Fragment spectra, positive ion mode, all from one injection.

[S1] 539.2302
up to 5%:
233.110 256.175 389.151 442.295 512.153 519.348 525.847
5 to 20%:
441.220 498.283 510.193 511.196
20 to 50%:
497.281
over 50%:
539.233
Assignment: Mass differences fit C2H4 to 511.196. Best ion formula, uncertain: C36H31N2O3+. This scan alone may not settle the call. RT 6.2 min.

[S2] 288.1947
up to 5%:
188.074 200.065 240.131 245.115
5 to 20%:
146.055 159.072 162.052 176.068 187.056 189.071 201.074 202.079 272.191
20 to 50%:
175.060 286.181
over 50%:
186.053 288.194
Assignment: Best ion formula, uncertain: C18H26NO2+. This scan alone may not settle the call. RT 6.8 min.

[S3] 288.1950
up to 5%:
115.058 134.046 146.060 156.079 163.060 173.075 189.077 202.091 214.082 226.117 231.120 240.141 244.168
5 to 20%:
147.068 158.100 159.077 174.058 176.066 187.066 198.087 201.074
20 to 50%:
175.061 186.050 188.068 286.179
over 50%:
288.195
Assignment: The ion is C18H26NO2+. RT 7.0 min.

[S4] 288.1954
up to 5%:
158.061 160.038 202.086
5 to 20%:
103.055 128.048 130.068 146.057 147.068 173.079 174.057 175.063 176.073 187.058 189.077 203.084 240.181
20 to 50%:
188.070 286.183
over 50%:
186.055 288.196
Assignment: Fragment formulas: 188.070 C11H10NO2+, 128.048 C9H6N+, 103.055 C8H7+. The ion is C18H26NO2+. RT 6.7 min.

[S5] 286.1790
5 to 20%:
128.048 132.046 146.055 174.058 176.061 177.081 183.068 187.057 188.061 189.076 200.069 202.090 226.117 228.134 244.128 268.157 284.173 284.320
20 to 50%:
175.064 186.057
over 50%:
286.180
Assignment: Best ion formula, uncertain: C18H24NO2+. This scan alone may not settle the call. RT 7.1 min.
Chance of each structure for C18H23NO2 [M+H]+: 1-hydroxy-2-(non-1-en-1-yl)quinolin-4-one, CCCCCCCC=Cc1cc(=O)c2ccccc2n1O 0.10 | 1-hydroxy-2-[(E)-non-2-enyl]quinolin-4-one, CCCCCCC=CCc1cc(=O)c2ccccc2n1O 0.05 | none of these 0.85

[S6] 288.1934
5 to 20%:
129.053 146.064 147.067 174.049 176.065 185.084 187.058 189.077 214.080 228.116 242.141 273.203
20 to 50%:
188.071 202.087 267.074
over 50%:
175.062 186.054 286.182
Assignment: Fragments: 202.087 C12H12NO2+, 188.071 C11H10NO2+. The ion is C18H26NO2+. RT 6.6 min.

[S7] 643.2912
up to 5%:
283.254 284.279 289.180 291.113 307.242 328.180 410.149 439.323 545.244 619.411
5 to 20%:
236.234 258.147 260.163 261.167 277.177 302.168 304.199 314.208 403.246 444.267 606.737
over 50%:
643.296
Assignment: Best ion formula, uncertain: C33H50NaO7P2+. Another ion of the same compound would help confirm this. RT 7.1 min.

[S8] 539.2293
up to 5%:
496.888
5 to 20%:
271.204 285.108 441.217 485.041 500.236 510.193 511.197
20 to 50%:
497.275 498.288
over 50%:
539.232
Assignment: Mass differences fit C2H4 to 511.197. Best ion formula, uncertain: C36H31N2O3+. This scan alone may not settle the call. RT 6.2 min.

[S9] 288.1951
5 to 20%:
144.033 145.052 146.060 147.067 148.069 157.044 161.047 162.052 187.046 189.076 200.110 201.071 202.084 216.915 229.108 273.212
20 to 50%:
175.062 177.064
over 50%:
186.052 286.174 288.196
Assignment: Assigned ions: 202.084 C12H12NO2+, 146.060 C9H8NO+. Best ion formula, uncertain: C18H26NO2+. RT 6.5 min.

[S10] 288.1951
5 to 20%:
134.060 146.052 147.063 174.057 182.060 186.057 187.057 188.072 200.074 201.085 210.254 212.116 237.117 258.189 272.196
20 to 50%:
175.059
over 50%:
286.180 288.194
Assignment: Best ion formula, uncertain: C18H26NO2+. This scan alone may not settle the call. RT 6.3 min.

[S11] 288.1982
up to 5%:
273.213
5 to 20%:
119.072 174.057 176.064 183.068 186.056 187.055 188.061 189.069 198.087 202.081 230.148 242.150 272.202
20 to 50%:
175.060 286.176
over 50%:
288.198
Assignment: Best ion formula, uncertain: C18H26NO2+. This scan alone may not settle the call. RT 6.4 min.

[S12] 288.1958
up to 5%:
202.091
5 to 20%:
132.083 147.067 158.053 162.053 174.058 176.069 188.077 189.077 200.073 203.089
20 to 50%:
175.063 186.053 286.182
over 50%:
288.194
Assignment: The ion is C18H26NO2+. RT 6.6 min.

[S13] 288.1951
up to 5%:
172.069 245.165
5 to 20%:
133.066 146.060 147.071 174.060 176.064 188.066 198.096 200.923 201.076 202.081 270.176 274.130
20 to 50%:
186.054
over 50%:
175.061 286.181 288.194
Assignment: Best ion formula, uncertain: C18H26NO2+. This scan alone may not settle the call. RT 7.0 min.

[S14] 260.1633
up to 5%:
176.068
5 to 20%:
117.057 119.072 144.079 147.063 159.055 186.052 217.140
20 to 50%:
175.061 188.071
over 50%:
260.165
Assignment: Tentatively 2-heptyl-3-hydroxy-4(1H)-Quinolone, CCCCCCCc1nc2ccccc2c(O)c1O (C16H21NO2, [M+H]+). RT 7.1 min.
Chance of each structure for C16H21NO2 [M+H]+: 2-heptyl-3-hydroxy-4(1H)-Quinolone, CCCCCCCc1nc2ccccc2c(O)c1O 0.54 | none of these 0.46

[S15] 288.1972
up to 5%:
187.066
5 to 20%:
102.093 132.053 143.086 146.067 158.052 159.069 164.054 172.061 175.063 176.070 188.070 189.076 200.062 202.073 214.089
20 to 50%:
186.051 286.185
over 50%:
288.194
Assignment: Best ion formula, uncertain: C18H26NO2+. This scan alone may not settle the call. RT 6.4 min.

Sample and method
Source: Pseudomonas aeruginosa
Instrument: microTOF LC
Sample: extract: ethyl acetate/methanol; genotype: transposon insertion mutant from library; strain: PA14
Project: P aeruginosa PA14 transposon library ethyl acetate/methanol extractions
Keywords: proteomics
